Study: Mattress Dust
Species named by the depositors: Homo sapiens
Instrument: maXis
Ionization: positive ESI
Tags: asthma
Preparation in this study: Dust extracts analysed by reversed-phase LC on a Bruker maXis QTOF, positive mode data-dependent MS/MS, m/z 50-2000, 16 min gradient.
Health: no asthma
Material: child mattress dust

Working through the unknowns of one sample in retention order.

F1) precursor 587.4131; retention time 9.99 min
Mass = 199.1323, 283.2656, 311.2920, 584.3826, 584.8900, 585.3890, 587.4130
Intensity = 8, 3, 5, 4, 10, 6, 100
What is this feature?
Ion formula C30H60NaO9+; adduct and structure open. Another ion of the same compound would help confirm this.

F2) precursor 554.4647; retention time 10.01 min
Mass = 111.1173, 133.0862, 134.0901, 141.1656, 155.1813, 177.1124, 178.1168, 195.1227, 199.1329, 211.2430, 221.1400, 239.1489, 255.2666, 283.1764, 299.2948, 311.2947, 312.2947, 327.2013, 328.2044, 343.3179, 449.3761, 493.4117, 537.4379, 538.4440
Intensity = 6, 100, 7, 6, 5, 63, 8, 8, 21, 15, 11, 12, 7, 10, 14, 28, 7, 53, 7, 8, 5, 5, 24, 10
label = C8H15+, -, -, -, -, -, -, C8H19O5+, C11H19O3+, C15H31+, -, C10H23O6+, C17H35O+, C12H27O7+, C19H39O2+, -, -, C14H31O8+, -, -, -, C27H57O7+ loss of C2H7NO, C29H61O8+ loss of NH3, -
What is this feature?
[M+NH4]+ of C29H60O8; a weak lead is CCCCCCCCCCCCCCCOCCOCCOCCOCCOCCOCCOCCO or something close to it. Likely class: Organooxygen compounds.
Chance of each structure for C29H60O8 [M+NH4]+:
- CCCCCCCCCCCCCCCOCCOCCOCCOCCOCCOCCOCCO (0.53)
- other (0.47)

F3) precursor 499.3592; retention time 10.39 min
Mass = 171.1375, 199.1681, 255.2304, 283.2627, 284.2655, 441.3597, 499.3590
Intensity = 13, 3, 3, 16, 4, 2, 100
label = C10H19O2+, C12H23O2+, C16H31O2+, C18H35O2+, -, -, precursor
Annotation?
Ion C26H52NaO7+, likely [M+Na]+ of C26H52O7; structure open. Likely class: Fatty Acyls.
Chance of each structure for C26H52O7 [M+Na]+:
- CCCCCCCCCCCCCCCC(=O)OCCOCCOCCOCCOCCO (0.46)
- CCCCCCCCOCCOCCOCCOCCOCCOC(=O)CCCCCCC (0.07)
- other (0.47)

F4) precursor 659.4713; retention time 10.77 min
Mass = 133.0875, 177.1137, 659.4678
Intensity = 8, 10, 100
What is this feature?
[M+Na]+ of C34H68O10; a weak lead is CCCCCCCCCCCCCCCCCC(=O)OCCOCCOCCOCCOCCOCCOCCOCCO or something close to it. A better scan would help confirm this.
Chance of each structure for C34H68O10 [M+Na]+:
- CCCCCCCCCCCCCCCCCC(=O)OCCOCCOCCOCCOCCOCCOCCOCCO (0.63)
- other (0.37)

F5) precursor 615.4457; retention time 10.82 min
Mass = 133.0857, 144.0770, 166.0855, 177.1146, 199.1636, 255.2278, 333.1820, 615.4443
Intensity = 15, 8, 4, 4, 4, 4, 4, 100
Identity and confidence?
Ion C32H64NaO9+, likely [M+Na]+ of C32H64O9; structure open. Likely class: Fatty Acyls. Another ion of the same compound would help confirm this.

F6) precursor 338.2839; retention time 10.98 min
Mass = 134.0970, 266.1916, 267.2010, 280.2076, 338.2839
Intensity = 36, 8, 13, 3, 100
label = C9H12N+, C19H24N+ (*C(C)(C)c1ccc(Nc2ccc(C(C)(C)C)cc2)cc1), -, C20H26N+ loss of C4H10, precursor
Annotation?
Likely CC(C)(C)CC(C)(C)c1ccc(Nc2ccc(C(C)(C)C)cc2)cc1 (C24H35N, [M+H]+). Likely class: Benzene and substituted derivatives.
Chance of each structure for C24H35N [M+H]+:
- CC(C)(C)CC(C)(C)c1ccc(Nc2ccc(C(C)(C)C)cc2)cc1 (0.74)
- other (0.26)

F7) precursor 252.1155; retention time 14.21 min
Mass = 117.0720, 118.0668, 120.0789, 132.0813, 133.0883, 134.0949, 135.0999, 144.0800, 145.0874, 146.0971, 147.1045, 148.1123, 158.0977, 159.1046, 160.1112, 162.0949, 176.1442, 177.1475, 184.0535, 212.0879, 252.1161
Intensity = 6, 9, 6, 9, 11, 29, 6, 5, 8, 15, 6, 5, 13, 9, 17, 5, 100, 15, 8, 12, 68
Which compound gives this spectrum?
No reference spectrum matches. Tentative formulas, best first: C12H18N3OS+, score 0.21; C14H19ClNO+, score 0.15.

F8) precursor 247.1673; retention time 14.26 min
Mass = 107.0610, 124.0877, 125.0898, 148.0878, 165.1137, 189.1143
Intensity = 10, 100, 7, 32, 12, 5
label = C6H7N2+ loss of C6H12N4, C6H10N3+ loss of C6H9N3, -, C8H10N3+ loss of C4H9N3, C8H13N4+ loss of C4H6N2, C10H13N4+ loss of C2H6N2
Best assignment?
Ion formula probably C12H19N6+.
